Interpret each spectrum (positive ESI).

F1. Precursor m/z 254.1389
#1 56.966 (1.5)
#2 91.055 (2.3) C7H7+
#3 98.976 (1.2)
#4 98.985 (2.6)
#5 118.065 (4.9) C8H8N+
#6 121.065 (2.9) C8H9O+
#7 146.060 (19.5)
#8 178.086 (30.1) C10H12NO2+
#9 190.086 (3.7) C11H12NO2+
#10 208.097 (1.4)
#11 210.113 (1.5)
#12 222.113 (45.5) C12H16NO3+
#13 224.092 (3.4) C11H14NO4+
#14 254.139 (100.0) C13H20NO4+ precursor
-> Best ion formula, uncertain: C13H20NO4+. Collision energy 27.5.

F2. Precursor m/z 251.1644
#1 67.055 (23.9) C5H7+
#2 79.055 (20.0) C6H7+
#3 81.071 (27.3) C6H9+
#4 91.055 (30.0) C7H7+
#5 93.071 (15.9) C7H9+
#6 95.086 (13.8) C7H11+
#7 98.985 (100.0)
#8 105.070 (21.5) C8H9+
#9 107.086 (8.6) C8H11+
#10 119.086 (16.9) C9H11+
#11 121.065 (10.6) C8H9O+
#12 131.086 (15.0) C10H11+
#13 233.154 (16.3) C15H21O2+
#14 251.164 (10.9) C15H23O3+ precursor
-> Composition C15H23O3+; not identified further. Collision energy 27.5.

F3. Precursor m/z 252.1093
#1 117.055 (2.4)
#2 121.065 (2.3)
#3 136.062 (100.0) C5H6N5+
#4 252.108 (2.9) C10H14N5O3+ precursor
-> [M+H]+ of C10H13N5O3; best candidate, uncertain: Deoxyadenosine, Nc1ncnc2c1ncn2C1CC(O)C(CO)O1. Collision energy 27.5.
Chance of each structure for C10H13N5O3 [M+H]+: Deoxyadenosine, Nc1ncnc2c1ncn2C1CC(O)C(CO)O1, p=0.56; 5'-deoxyadenosine, CC1OC(n2cnc3c(N)ncnc32)C(O)C1O, p=0.05; none of these, p=0.39

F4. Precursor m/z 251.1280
#1 79.055 (23.4) C6H7+
#2 81.071 (24.1) C6H9+
#3 91.055 (35.3) C7H7+
#4 93.070 (49.4) C7H9+
#5 98.985 (100.0)
#6 99.045 (31.1) C5H7O2+
#7 105.070 (45.1) C8H9+
#8 121.065 (84.9) C8H9O+
#9 145.101 (70.9) C11H13+
#10 159.117 (48.8) C12H15+
#11 173.096 (28.2) C12H13O+
#12 187.112 (46.4) C13H15O+
#13 205.122 (39.6) C13H17O2+
#14 215.107 (36.2) C14H15O2+
-> Composition C14H19O4+; not identified further. Collision energy 27.5.

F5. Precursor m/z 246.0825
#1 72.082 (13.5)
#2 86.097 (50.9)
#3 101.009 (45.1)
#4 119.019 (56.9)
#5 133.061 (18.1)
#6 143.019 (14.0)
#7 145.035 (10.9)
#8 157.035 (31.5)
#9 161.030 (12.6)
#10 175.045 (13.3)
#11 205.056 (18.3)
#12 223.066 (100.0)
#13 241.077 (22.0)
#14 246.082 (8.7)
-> Unknown. Collision energy 27.5.

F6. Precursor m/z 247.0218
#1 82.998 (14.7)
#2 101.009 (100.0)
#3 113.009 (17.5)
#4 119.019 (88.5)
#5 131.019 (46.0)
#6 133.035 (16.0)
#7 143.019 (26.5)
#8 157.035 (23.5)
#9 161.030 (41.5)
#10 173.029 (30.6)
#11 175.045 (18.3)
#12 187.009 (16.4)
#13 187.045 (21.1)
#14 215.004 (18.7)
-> No annotation. Collision energy 27.5.

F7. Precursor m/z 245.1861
#1 86.097 (100.0) C5H12N+
#2 132.102 (4.4) C6H14NO2+
#3 245.186 (7.7) C12H25N2O3+ precursor
-> [M+H]+ of C12H24N2O3; a weak lead is Leucylleucine, CC(C)CC(N)C(=O)NC(CC(C)C)C(=O)O or something close to it. Collision energy 27.5.
Chance of each structure for C12H24N2O3 [M+H]+: Leucylleucine, CC(C)CC(N)C(=O)NC(CC(C)C)C(=O)O, p=0.55; H-Leu-Ile-OH, CCC(C)C(NC(=O)C(N)CC(C)C)C(=O)O, p=0.05; H-Ile-Leu-OH, CCC(C)C(N)C(=O)NC(CC(C)C)C(=O)O, p=0.04; Isoleucylisoleucine, CCC(C)C(N)C(=O)NC(C(=O)O)C(C)CC, p=0.03; none of these, p=0.33

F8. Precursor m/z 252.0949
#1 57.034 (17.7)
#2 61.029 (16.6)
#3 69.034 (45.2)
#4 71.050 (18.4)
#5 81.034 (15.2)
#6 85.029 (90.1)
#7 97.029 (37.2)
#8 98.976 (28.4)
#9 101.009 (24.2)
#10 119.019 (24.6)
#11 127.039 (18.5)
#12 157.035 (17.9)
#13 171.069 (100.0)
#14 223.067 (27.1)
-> Fragments with one fitting formula: 127.039 C6H7O3+, 97.029 C5H5O2+, 85.029 C4H5O2+, 81.034 C5H5O+. Collision energy 27.5.

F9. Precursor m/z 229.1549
#1 58.066 (4.4) C3H8N+
#2 60.082 (6.1) C3H10N+
#3 70.066 (28.5) C4H8N+
#4 81.046 (1.6) C4H5N2+
#5 95.061 (2.4) C5H7N2+
#6 114.055 (3.5) C5H8NO2+
#7 114.092 (1.8) C6H12NO+
#8 124.076 (2.7) C7H10NO+
#9 127.050 (1.4) C5H7N2O2+
#10 142.086 (28.1) C7H12NO2+
#11 170.081 (1.4) C8H12NO3+
#12 183.077 (1.7)
#13 183.113 (1.6) C9H15N2O2+
#14 229.155 (100.0) C11H21N2O3+ precursor
-> [M]+ of C11H21N2O3; best candidate, uncertain: Tmap, CC(C(=O)N1CCCC1C(=O)[O-])[N+](C)(C)C. Collision energy 27.5.
Chance of each structure for C11H20N2O3 [M]+: Tmap, CC(C(=O)N1CCCC1C(=O)[O-])[N+](C)(C)C, p=0.69; none of these, p=0.31

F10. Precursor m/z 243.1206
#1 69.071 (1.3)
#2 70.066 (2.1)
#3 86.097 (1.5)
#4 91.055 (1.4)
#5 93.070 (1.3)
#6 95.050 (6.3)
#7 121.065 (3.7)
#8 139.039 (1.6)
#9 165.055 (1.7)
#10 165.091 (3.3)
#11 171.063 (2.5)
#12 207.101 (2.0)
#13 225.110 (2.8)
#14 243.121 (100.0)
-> Precursor loses H2O to 225.110. Fragments with one fitting formula: 93.070 C7H9+, 91.055 C7H7+, 86.097 C5H12N+, 69.071 C5H9+. Collision energy 27.5.

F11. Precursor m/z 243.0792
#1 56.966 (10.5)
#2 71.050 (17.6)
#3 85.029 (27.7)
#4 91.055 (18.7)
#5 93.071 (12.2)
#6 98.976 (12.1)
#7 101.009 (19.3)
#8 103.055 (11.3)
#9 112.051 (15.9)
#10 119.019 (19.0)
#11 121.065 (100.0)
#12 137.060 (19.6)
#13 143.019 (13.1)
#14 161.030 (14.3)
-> Fragments with one fitting formula: 121.065 C8H9O+, 103.055 C8H7+, 93.071 C7H9+, 91.055 C7H7+, 85.029 C4H5O2+. Candidate ion formulas, none certain: C10H15N2O3S+ (47% of fragment height). Collision energy 27.5.

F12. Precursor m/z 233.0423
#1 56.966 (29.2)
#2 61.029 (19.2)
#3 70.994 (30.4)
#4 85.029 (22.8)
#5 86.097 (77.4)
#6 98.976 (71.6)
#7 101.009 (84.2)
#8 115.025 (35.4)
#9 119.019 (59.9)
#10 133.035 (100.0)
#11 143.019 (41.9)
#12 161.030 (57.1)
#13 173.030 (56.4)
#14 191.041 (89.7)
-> Fragments with one fitting formula: 85.029 C4H5O2+. Collision energy 27.5.

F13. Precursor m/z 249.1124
#1 79.055 (35.9) C6H7+
#2 91.055 (41.4) C7H7+
#3 95.050 (24.6) C6H7O+
#4 105.070 (57.7) C8H9+
#5 107.086 (26.2) C8H11+
#6 129.070 (32.5) C10H9+
#7 131.086 (27.6) C10H11+
#8 133.065 (20.4) C9H9O+
#9 142.078 (63.2) C11H10+•
#10 157.102 (43.3) C12H13+
#11 159.081 (33.8) C11H11O+
#12 185.096 (51.7) C13H13O+
#13 213.091 (63.2) C14H13O2+
#14 249.112 (100.0) C14H17O4+ precursor
-> Likely formula C14H16O4 ([M+H]+, ion C14H17O4+). Collision energy 27.5.

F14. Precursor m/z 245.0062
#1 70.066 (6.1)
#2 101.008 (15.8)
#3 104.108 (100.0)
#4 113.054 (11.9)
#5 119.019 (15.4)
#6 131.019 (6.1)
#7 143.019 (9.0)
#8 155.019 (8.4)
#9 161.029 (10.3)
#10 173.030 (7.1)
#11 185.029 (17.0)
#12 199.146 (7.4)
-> Not annotated. Collision energy 27.5.

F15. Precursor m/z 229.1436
#1 67.055 (26.9) C5H7+
#2 81.071 (50.6) C6H9+
#3 91.055 (27.8) C7H7+
#4 105.070 (26.4) C8H9+
#5 119.086 (29.3) C9H11+
#6 121.102 (18.0) C9H13+
#7 123.117 (18.6) C9H15+
#8 125.096 (19.0) C8H13O+
#9 133.102 (14.3) C10H13+
#10 147.117 (86.0) C11H15+
#11 157.101 (16.0) C12H13+
#12 165.128 (35.4) C11H17O+
#13 175.112 (25.8) C12H15O+
#14 229.144 (100.0) C12H21O4+ precursor
-> Likely the lipid FA 12:2;O2 (C12H20O4, [M+H]+). Collision energy 27.5.

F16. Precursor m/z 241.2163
#1 55.055 (33.3) C4H7+
#2 69.071 (43.0) C5H9+
#3 71.050 (40.7) C4H7O+
#4 81.071 (100.0) C6H9+
#5 83.086 (34.0) C6H11+
#6 93.071 (27.9) C7H9+
#7 95.086 (78.9) C7H11+
#8 99.081 (33.2) C6H11O+
#9 109.102 (56.6) C8H13+
#10 123.117 (37.8) C9H15+
#11 137.133 (52.6) C10H17+
#12 149.133 (30.3)
#13 211.206 (52.9) C14H27O+
#14 241.216 (55.6) C15H29O2+ precursor
-> Likely formula C15H28O2 ([M+H]+, ion C15H29O2+). Collision energy 27.5.

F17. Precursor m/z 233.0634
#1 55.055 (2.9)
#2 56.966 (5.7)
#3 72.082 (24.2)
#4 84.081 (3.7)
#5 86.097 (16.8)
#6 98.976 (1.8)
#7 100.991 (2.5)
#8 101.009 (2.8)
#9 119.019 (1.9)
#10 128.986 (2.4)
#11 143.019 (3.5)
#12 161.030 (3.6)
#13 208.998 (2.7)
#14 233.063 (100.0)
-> No confident match or formula. Collision energy 27.5.

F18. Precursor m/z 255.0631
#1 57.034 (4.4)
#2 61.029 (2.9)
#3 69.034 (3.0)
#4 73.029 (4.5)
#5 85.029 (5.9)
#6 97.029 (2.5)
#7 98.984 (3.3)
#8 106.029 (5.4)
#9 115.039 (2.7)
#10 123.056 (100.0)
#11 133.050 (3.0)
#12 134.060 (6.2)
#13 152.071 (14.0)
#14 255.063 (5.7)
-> Fragments with one fitting formula: 152.071 C8H10NO2+, 123.056 C6H7N2O+. Collision energy 27.5.

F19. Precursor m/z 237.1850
#1 67.055 (19.6) C5H7+
#2 71.050 (22.3) C4H7O+
#3 79.055 (22.7) C6H7+
#4 81.071 (97.1) C6H9+
#5 93.070 (42.3) C7H9+
#6 99.081 (33.8) C6H11O+
#7 105.070 (25.5) C8H9+
#8 107.086 (25.8) C8H11+
#9 109.102 (22.8) C8H13+
#10 127.076 (19.8) C7H11O2+
#11 133.101 (39.9) C10H13+
#12 151.112 (39.3) C10H15O+
#13 164.071 (100.0)
#14 219.174 (22.2) C15H23O+
-> Composition C15H25O2+; not identified further. Collision energy 27.5.

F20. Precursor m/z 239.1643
#1 55.055 (24.7) C4H7+
#2 67.055 (50.1) C5H7+
#3 79.055 (77.9) C6H7+
#4 81.071 (41.3) C6H9+
#5 83.050 (28.9) C5H7O+
#6 91.055 (62.7) C7H7+
#7 93.071 (100.0) C7H9+
#8 95.086 (27.2) C7H11+
#9 105.070 (40.3) C8H9+
#10 119.086 (27.9) C9H11+
#11 129.070 (23.5) C10H9+
#12 147.117 (67.4) C11H15+
#13 171.117 (46.2) C13H15+
#14 207.138 (27.1) C13H19O2+
-> Likely formula C14H22O3 ([M+H]+, ion C14H23O3+). Collision energy 27.5.

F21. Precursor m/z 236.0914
#1 104.050 (1.4)
#2 120.081 (1.3)
#3 122.060 (2.6) C7H8NO+
#4 132.044 (1.3)
#5 134.060 (1.1)
#6 164.071 (54.7) C9H10NO2+
#7 190.086 (1.4)
#8 236.092 (100.0) C12H14NO4+ precursor
-> Best ion formula, uncertain: C12H14NO4+. Collision energy 27.5.

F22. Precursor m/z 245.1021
#1 65.039 (15.7) C5H5+
#2 95.050 (14.3) C6H7O+
#3 111.044 (42.0) C6H7O2+
#4 121.065 (14.1) C8H9O+
#5 139.039 (100.0) C7H7O3+
#6 145.028 (13.6) C9H5O2+
#7 156.042 (19.9) C7H8O4+•
#8 165.055 (15.7) C9H9O3+
#9 169.050 (24.6) C8H9O4+
#10 171.065 (41.4) C8H11O4+
#11 177.055 (37.6) C10H9O3+
#12 195.065 (24.0) C10H11O4+
#13 209.081 (25.0) C11H13O4+
#14 245.102 (60.4) C11H17O6+ precursor
-> [M+H]+ of C11H16O6; a weak lead is 3-(4-hydroxy-3,5-dimethoxyphenoxy)propane-1,2-diol, COc1cc(OCC(O)CO)cc(OC)c1O or something close to it. Collision energy 27.5.
Chance of each structure for C11H16O6 [M+H]+: 3-(4-hydroxy-3,5-dimethoxyphenoxy)propane-1,2-diol, COc1cc(OCC(O)CO)cc(OC)c1O, p=0.26; none of these, p=0.74

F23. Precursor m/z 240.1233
#1 56.966 (2.9)
#2 57.071 (5.2) C4H9+
#3 67.055 (13.1) C5H7+
#4 85.066 (23.8) C5H9O+
#5 98.976 (8.4)
#6 110.061 (61.8) C6H8NO+
#7 136.062 (4.6)
#8 152.071 (2.8) C8H10NO2+
#9 194.081 (4.4) C10H12NO3+
#10 194.118 (26.7) C11H16NO2+
#11 196.097 (3.0) C10H14NO3+
#12 208.049 (3.5)
#13 217.055 (3.4)
#14 240.124 (100.0) C12H18NO4+ precursor
-> Likely formula C12H17NO4 ([M+H]+, ion C12H18NO4+). Collision energy 27.5.

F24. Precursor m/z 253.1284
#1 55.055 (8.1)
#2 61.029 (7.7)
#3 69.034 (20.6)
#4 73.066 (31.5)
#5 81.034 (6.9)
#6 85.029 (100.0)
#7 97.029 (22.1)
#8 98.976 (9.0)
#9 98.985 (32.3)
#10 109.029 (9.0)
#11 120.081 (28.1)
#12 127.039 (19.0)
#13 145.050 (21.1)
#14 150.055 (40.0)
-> Precursor loses C6H12O6 to 73.066. Fragments with one fitting formula: 120.081 C8H10N+, 81.034 C5H5O+. Collision energy 27.5.

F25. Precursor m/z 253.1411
#1 67.055 (3.3) C5H7+
#2 81.071 (7.5) C6H9+
#3 93.070 (5.4) C7H9+
#4 95.086 (4.2) C7H11+
#5 98.985 (13.3)
#6 105.070 (5.8) C8H9+
#7 107.086 (6.1) C8H11+
#8 119.086 (4.2) C9H11+
#9 121.029 (6.0)
#10 121.065 (4.5) C8H9O+
#11 147.117 (6.8) C11H15+
#12 217.122 (6.6)
#13 235.132 (6.2)
#14 253.141 (100.0) C12H22NaO4+ precursor
-> Best ion formula, uncertain: C12H22NaO4+. Collision energy 27.5.

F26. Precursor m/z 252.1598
#1 67.055 (8.4) C5H7+
#2 70.066 (29.5) C4H8N+
#3 81.071 (9.0) C6H9+
#4 95.050 (16.4) C6H7O+
#5 95.086 (12.3) C7H11+
#6 121.029 (6.6) C7H5O2+
#7 123.081 (3.9) C8H11O+
#8 138.055 (13.1) C7H8NO2+
#9 139.039 (4.3) C7H7O3+
#10 156.066 (6.0) C7H10NO3+
#11 165.091 (4.5) C10H13O2+
#12 217.123 (4.5) C14H17O2+
#13 235.133 (5.9) C14H19O3+
#14 252.160 (100.0) C14H22NO3+ precursor
-> Likely formula C14H21NO3 ([M+H]+, ion C14H22NO3+). Collision energy 27.5.

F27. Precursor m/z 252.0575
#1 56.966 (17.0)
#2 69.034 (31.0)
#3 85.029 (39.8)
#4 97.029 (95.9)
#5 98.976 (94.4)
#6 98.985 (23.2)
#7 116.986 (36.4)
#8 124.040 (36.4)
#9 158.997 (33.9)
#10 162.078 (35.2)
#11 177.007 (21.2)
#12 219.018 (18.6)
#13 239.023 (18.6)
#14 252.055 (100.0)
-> Fragments with one fitting formula: 124.040 C6H6NO2+. Collision energy 27.5.

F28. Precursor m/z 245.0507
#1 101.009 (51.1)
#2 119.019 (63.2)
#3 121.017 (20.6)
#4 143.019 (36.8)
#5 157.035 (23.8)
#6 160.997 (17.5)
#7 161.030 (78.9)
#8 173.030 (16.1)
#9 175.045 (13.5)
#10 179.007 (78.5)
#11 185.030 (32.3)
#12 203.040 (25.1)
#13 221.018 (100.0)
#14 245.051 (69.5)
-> Precursor loses C2H2O to 203.040, C2H4O2 to 185.030. Collision energy 27.5.

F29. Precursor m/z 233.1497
#1 56.050 (15.6) C3H6N+
#2 56.966 (6.0)
#3 57.034 (6.5) C3H5O+
#4 69.034 (5.5) C4H5O+
#5 73.029 (6.4) C3H5O2+
#6 74.061 (100.0) C3H8NO+
#7 86.097 (22.8) C5H12N+
#8 97.029 (5.1) C5H5O2+
#9 98.976 (12.3)
#10 132.102 (20.0) C6H14NO2+
#11 155.047 (8.2)
#12 187.144 (11.4) C9H19N2O2+
#13 212.062 (18.0)
#14 233.150 (15.6) C10H21N2O4+ precursor
-> Likely formula C10H20N2O4 ([M+H]+, ion C10H21N2O4+). Collision energy 27.5.
Chance of each structure for C10H20N2O4 [M+H]+: Threonylleucine, CC(C)CC(NC(=O)C(N)C(C)O)C(=O)O, p=0.30; Thr-Ile, CCC(C)C(NC(=O)C(N)C(C)O)C(=O)O, p=0.10; none of these, p=0.60

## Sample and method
Organism listed for the study: Osmanthus fragrans
Mass spectrometer: Q Exactive
Data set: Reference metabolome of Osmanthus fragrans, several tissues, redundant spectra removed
